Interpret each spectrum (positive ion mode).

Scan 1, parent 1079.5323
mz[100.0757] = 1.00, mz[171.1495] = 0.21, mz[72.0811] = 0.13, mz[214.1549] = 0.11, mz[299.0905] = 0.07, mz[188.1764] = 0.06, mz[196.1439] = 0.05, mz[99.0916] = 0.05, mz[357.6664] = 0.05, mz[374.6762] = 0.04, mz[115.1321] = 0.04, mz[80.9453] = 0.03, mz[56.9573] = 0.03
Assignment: Tentative composition C58H75N6O14+. This ion alone may not settle the call. Confidence 0.66. Retention time: 230 s.
Peak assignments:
299.0905 C17H15O5+
214.1549 C10H20N3O2+
196.1439 C10H18N3O+
188.1764 C9H22N3O+
171.1495 C9H19N2O+
100.0757 C5H10NO+
99.0916 C5H11N2+
72.0811 C4H10N+

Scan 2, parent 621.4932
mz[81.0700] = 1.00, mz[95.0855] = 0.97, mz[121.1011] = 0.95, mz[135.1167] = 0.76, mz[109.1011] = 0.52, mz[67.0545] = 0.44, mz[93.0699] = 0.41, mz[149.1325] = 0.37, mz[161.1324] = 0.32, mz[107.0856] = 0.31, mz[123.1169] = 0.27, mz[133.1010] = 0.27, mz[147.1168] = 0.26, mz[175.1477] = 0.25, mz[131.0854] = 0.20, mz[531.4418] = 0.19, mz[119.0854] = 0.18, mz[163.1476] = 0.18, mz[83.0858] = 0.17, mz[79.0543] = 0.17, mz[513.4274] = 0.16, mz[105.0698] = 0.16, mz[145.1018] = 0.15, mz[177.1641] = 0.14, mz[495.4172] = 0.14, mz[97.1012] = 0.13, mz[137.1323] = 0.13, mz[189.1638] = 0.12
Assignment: Formula candidates: C34H69O9+ (97% of fragment height). If right, neutral C34H68O9, [M+H]+. If C34H69O9+: assigned ions: 531.4418 C34H59O4+, 189.1638 C14H21+, 177.1641 C13H21+, 175.1477 C13H19+, 163.1476 C12H19+, 161.1324 C12H17+, 149.1325 C11H17+, 147.1168 C11H15+, 137.1323 C10H17+, 131.0854 C10H11+, 123.1169 C9H15+, 119.0854 C9H11+, 109.1011 C8H13+, 107.0856 C8H11+, 105.0698 C8H9+, 97.1012 C7H13+, 95.0855 C7H11+, 93.0699 C7H9+, 83.0858 C6H11+, 81.0700 C6H9+, 79.0543 C6H7+, 67.0545 C5H7+. Retention time: 250 s.

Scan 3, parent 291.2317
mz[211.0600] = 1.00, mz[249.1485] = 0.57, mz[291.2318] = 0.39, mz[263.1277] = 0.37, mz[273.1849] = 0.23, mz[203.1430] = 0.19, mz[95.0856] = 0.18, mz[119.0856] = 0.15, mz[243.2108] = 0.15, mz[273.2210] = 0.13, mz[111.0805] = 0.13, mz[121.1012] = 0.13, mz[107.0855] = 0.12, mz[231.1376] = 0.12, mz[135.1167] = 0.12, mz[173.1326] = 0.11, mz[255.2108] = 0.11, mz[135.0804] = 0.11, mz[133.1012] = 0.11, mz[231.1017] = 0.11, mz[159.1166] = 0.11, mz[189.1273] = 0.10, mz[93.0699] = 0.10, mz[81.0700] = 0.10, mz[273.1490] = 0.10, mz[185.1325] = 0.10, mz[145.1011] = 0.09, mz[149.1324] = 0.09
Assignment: The ion is C19H31O2+. Retention time: 252 s.

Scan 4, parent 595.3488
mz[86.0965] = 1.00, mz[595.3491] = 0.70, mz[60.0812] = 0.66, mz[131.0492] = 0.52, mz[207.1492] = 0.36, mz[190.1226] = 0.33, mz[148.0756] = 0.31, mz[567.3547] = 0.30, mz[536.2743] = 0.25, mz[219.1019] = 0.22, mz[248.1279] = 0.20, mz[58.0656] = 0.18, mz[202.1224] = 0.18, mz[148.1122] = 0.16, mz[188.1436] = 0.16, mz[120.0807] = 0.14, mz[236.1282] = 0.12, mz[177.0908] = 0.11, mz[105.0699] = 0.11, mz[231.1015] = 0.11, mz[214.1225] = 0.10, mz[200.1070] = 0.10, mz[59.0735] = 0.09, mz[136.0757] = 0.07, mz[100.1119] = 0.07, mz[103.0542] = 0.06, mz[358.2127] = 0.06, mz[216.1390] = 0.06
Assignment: Formula candidates: C33H47N4O6+ (100% of fragment height). Precursor loses CO to 567.3547, C3H9N to 536.2743. By mass alone: 148.1122 C10H14N+, 136.0757 C8H10NO+, 120.0807 C8H10N+, 105.0699 C8H9+, 103.0542 C8H7+, 100.1119 C6H14N+, 86.0965 C5H12N+, 60.0812 C3H10N+, 58.0656 C3H8N+. Retention time: 226 s.

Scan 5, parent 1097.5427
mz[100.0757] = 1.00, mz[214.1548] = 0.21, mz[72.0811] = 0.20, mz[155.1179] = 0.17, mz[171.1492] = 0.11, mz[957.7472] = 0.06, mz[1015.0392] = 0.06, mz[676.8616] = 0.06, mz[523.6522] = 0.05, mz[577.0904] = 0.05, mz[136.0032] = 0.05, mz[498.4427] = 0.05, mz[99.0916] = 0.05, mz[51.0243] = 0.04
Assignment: By mass alone: 171.1492 C9H19N2O+, 155.1179 C8H15N2O+, 100.0757 C5H10NO+, 72.0811 C4H10N+. Retention time: 228 s.

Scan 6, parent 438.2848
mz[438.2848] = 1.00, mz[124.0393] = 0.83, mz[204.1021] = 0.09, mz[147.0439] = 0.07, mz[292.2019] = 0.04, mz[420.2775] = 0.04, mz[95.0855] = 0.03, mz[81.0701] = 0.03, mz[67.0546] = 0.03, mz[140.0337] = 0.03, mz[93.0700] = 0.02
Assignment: Tentative composition C24H40NO6+. The call may need more than this one scan. Confidence 0.65. Retention time: 264 s.
Peak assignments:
438.2848 precursor
204.1021 C12H14NO2+
147.0439 C9H7O2+

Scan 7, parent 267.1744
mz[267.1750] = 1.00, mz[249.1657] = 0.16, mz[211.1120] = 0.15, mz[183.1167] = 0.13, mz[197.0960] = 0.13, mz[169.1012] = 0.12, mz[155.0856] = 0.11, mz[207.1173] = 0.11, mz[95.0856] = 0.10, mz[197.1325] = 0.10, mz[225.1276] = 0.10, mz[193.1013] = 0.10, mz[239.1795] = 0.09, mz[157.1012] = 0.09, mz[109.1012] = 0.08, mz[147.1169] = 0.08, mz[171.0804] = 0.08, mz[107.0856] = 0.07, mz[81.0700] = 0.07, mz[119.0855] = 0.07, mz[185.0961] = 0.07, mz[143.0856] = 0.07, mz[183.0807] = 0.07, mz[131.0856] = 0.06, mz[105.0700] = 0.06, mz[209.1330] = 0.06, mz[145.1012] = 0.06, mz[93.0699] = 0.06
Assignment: The ion is C19H23O+. May be an in-source fragment. Confidence 1.00. Retention time: 237 s.
Peak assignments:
267.1750 precursor
239.1795 C18H23+ loss of CO
225.1276 C16H17O+ loss of C3H6
211.1120 C15H15O+ loss of C4H8
209.1330 C16H17+ loss of C3H6O
207.1173 C16H15+ loss of C3H8O
197.1325 C15H17+ loss of C4H6O
197.0960 C14H13O+ loss of C5H10
193.1013 C15H13+ loss of C4H10O
185.0961 C13H13O+ loss of C6H10
183.1167 C14H15+ loss of C5H8O
183.0807 C13H11O+ loss of C6H12
171.0804 C12H11O+ loss of C7H12
169.1012 C13H13+ loss of C6H10O
157.1012 C12H13+ loss of C7H10O
155.0856 C12H11+ loss of C7H12O
147.1169 C11H15+ loss of C8H8O
143.0856 C11H11+ loss of C8H12O
131.0856 C10H11+ loss of C9H12O
119.0855 C9H11+ loss of C10H12O
109.1012 C8H13+ loss of C11H10O
107.0856 C8H11+ loss of C11H12O
105.0700 C8H9+ loss of C11H14O
95.0856 C7H11+ loss of C12H12O
93.0699 C7H9+ loss of C12H14O
81.0700 C6H9+ loss of C13H14O

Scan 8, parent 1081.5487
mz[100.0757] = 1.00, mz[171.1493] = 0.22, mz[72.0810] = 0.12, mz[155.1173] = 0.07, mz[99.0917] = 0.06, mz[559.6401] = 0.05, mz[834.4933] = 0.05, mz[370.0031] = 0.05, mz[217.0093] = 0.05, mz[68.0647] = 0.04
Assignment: By mass alone: 171.1493 C9H19N2O+, 100.0757 C5H10NO+, 99.0917 C5H11N2+, 72.0810 C4H10N+. Retention time: 227 s.

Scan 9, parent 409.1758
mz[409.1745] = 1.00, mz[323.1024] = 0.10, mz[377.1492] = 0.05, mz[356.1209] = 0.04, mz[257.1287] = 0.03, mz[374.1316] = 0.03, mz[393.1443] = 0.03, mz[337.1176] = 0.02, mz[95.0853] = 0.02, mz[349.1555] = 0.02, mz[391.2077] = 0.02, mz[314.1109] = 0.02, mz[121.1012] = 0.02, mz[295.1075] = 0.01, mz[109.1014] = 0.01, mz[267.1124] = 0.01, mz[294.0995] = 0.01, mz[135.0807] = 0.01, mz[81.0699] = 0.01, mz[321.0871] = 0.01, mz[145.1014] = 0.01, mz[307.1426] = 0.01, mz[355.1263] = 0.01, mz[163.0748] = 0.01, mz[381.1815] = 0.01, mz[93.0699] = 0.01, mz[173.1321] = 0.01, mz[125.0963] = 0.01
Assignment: C23H25N2O5+; most likely C23H24N2O5 as [M+H]+. No structure assigned. Confidence 0.83. Retention time: 233 s.
Peak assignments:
409.1745 precursor
393.1443 C22H21N2O5+ loss of CH4
381.1815 C22H25N2O4+ loss of CO
377.1492 C22H21N2O4+ loss of CH4O
349.1555 C21H21N2O3+ loss of C2H4O2
337.1176 C19H17N2O4+ loss of C4H8O
323.1024 C18H15N2O4+ loss of C5H10O
321.0871 C18H13N2O4+ loss of C5H12O
295.1075 C17H15N2O3+ loss of C6H10O2
294.0995 C17H14N2O3+•
267.1124 C16H15N2O2+ loss of C7H10O3
257.1287 C15H17N2O2+ loss of C8H8O3
173.1321 C13H17+
163.0748 C10H11O2+
135.0807 C9H11O+
125.0963 C8H13O+
109.1014 C8H13+
95.0853 C7H11+
93.0699 C7H9+
81.0699 C6H9+
Candidates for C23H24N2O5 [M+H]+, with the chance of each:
Bleekerine, COC(=O)C1=COC(C)C2C[n+]3ccc4c([n-]c5cc(OC)c(OC)cc54)c3CC12 0.43
other 0.57

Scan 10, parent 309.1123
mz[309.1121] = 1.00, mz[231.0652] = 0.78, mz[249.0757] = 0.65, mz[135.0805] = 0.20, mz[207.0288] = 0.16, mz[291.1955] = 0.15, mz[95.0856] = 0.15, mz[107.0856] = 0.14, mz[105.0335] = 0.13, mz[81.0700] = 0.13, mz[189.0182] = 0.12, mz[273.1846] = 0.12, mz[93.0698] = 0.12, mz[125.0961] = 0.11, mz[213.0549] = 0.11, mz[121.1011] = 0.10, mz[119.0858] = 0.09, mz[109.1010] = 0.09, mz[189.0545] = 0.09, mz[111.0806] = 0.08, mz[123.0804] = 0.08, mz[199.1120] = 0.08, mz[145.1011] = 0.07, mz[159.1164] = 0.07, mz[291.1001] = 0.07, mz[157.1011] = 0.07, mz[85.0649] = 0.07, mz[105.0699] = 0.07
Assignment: Tentative composition C19H17O4+. Confidence 0.82. Retention time: 243 s.
Peak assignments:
309.1121 precursor
231.0652 C13H11O4+ loss of C6H6
213.0549 C13H9O3+ loss of C6H8O
189.0545 C11H9O3+ loss of C8H8O
157.1011 C12H13+ loss of C7H4O4
135.0805 C9H11O+ loss of C10H6O3
123.0804 C8H11O+ loss of C11H6O3
119.0858 C9H11+ loss of C10H6O4
111.0806 C7H11O+ loss of C12H6O3
107.0856 C8H11+
105.0699 C8H9+
105.0335 C7H5O+
95.0856 C7H11+
93.0698 C7H9+
85.0649 C5H9O+
81.0700 C6H9+

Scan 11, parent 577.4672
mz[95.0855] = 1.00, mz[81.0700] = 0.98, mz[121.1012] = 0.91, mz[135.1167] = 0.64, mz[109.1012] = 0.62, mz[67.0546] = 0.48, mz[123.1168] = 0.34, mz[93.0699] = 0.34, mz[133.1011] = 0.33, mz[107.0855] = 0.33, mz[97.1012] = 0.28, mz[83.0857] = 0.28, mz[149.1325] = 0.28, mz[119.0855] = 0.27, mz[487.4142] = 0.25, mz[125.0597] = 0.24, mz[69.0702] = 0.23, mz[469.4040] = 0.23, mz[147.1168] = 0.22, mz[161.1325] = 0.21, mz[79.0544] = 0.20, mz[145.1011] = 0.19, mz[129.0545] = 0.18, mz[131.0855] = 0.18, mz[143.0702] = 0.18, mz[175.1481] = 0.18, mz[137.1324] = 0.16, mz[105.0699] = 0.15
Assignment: C32H65O8+; most likely C32H64O8 as [M+H]+. No structure assigned. Confidence 0.85. Retention time: 265 s.
Peak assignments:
487.4142 C32H55O3+ loss of H10O5
175.1481 C13H19+
161.1325 C12H17+
149.1325 C11H17+
147.1168 C11H15+
143.0702 C7H11O3+
137.1324 C10H17+
131.0855 C10H11+
129.0545 C6H9O3+
125.0597 C7H9O2+
123.1168 C9H15+
119.0855 C9H11+
109.1012 C8H13+
107.0855 C8H11+
105.0699 C8H9+
97.1012 C7H13+
95.0855 C7H11+
93.0699 C7H9+
83.0857 C6H11+
81.0700 C6H9+
79.0544 C6H7+
69.0702 C5H9+
67.0546 C5H7+
Candidates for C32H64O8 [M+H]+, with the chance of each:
OCC1(CO)CCCCCCCCCCCCCCCCCCCCC(CO)(CO)C(CO)(CO)C1(CO)CO 0.21
cyclodotriacontane-1,1,2,2,3,3,4,4-octol, OC1(O)CCCCCCCCCCCCCCCCCCCCCCCCCCCCC(O)(O)C(O)(O)C1(O)O 0.07
other 0.72

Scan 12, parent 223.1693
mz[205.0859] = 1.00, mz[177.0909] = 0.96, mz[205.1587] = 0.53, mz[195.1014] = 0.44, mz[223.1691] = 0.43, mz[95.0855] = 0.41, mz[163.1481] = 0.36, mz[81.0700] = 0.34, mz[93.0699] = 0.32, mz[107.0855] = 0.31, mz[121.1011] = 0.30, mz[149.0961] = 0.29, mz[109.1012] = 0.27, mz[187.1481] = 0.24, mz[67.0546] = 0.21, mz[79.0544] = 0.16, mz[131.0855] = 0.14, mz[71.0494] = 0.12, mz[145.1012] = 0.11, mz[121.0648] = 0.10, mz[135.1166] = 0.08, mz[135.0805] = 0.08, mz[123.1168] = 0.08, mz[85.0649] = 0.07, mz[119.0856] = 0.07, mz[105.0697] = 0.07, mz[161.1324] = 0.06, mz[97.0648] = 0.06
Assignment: Tentative composition C14H23O2+. Confidence 0.80. Retention time: 254 s.
Peak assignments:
223.1691 precursor
205.1587 C14H21O+ loss of H2O
187.1481 C14H19+ loss of 2 H2O
163.1481 C12H19+ loss of C2H4O2
161.1324 C12H17+ loss of C2H6O2
149.0961 C10H13O+ loss of C4H10O
135.0805 C9H11O+ loss of C5H12O
123.1168 C9H15+ loss of C5H8O2
121.0648 C8H9O+ loss of C6H14O
119.0856 C9H11+ loss of C5H12O2
109.1012 C8H13+ loss of C6H10O2
107.0855 C8H11+ loss of C6H12O2
105.0697 C8H9+ loss of C6H14O2
97.0648 C6H9O+ loss of C8H14O
95.0855 C7H11+ loss of C7H12O2
93.0699 C7H9+ loss of C7H14O2
85.0649 C5H9O+ loss of C9H14O
81.0700 C6H9+ loss of C8H14O2
79.0544 C6H7+ loss of C8H16O2
71.0494 C4H7O+ loss of C10H16O
67.0546 C5H7+ loss of C9H16O2

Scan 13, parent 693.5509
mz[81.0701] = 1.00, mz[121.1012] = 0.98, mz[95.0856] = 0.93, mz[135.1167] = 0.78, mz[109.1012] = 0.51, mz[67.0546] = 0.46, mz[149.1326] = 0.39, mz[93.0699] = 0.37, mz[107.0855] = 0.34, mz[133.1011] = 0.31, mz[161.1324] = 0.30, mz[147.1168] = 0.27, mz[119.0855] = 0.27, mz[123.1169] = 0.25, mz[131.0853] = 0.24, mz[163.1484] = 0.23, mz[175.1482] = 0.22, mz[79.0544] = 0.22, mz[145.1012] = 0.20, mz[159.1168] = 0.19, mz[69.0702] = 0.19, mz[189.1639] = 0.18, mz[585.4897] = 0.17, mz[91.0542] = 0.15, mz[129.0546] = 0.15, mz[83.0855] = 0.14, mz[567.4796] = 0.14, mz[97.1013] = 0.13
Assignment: Formula candidates: C38H77O10+ (100% of fragment height). If right, neutral C38H76O10, [M+H]+. If C38H77O10+: fragment formulas: 189.1639 C14H21+, 175.1482 C13H19+, 163.1484 C12H19+, 161.1324 C12H17+, 149.1326 C11H17+, 147.1168 C11H15+, 131.0853 C10H11+, 129.0546 C6H9O3+, 123.1169 C9H15+, 119.0855 C9H11+, 109.1012 C8H13+, 107.0855 C8H11+, 97.1013 C7H13+, 95.0856 C7H11+, 93.0699 C7H9+, 91.0542 C7H7+, 83.0855 C6H11+, 81.0701 C6H9+, 79.0544 C6H7+, 69.0702 C5H9+, 67.0546 C5H7+. Retention time: 253 s.

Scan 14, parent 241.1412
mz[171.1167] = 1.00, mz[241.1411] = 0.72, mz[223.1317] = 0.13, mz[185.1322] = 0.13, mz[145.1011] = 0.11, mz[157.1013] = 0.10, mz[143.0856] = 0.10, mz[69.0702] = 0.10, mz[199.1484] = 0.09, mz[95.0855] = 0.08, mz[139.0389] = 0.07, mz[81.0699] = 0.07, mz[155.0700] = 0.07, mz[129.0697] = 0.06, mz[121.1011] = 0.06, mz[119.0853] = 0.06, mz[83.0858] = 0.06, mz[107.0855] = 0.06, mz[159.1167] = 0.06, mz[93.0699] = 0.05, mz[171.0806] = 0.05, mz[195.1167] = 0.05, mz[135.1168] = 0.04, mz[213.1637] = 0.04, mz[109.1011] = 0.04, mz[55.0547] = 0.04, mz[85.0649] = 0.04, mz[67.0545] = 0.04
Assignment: Precursor loses H2O to 223.1317. By mass alone: 155.0700 C8H11O3+, 83.0858 C6H11+, 69.0702 C5H9+. Retention time: 243 s.

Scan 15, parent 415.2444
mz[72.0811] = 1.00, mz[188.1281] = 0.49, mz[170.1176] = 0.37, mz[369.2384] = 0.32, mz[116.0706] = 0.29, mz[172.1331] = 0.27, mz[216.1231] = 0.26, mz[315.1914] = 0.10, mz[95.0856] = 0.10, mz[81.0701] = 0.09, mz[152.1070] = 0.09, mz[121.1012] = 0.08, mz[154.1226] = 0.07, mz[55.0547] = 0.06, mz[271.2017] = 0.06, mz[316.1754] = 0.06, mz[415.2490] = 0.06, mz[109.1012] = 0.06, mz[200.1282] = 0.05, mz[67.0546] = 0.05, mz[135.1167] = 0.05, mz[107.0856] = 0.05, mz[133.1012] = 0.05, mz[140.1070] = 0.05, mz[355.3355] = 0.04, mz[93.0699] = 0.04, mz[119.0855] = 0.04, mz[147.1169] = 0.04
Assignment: Formula candidates: C20H35N2O7+ (100% of fragment height). If right, neutral C20H34N2O7, [M+H]+. If C20H35N2O7+: fragments: 369.2384 C19H33N2O5+, 316.1754 C15H26NO6+, 315.1914 C15H27N2O5+, 271.2017 C14H27N2O3+, 216.1231 C10H18NO4+, 200.1282 C10H18NO3+, 188.1281 C9H18NO3+, 172.1331 C9H18NO2+, 170.1176 C9H16NO2+, 154.1226 C9H16NO+, 152.1070 C9H14NO+, 140.1070 C8H14NO+, 116.0706 C5H10NO2+, 109.1012 C8H13+, 107.0856 C8H11+, 95.0856 C7H11+, 81.0701 C6H9+, 72.0811 C4H10N+, 67.0546 C5H7+, 55.0547 C4H7+. Precursor loses CH2O2 to 369.2384. Retention time: 264 s.

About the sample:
Source given for the study: environmental samples
Acquired on: Q Exactive
Run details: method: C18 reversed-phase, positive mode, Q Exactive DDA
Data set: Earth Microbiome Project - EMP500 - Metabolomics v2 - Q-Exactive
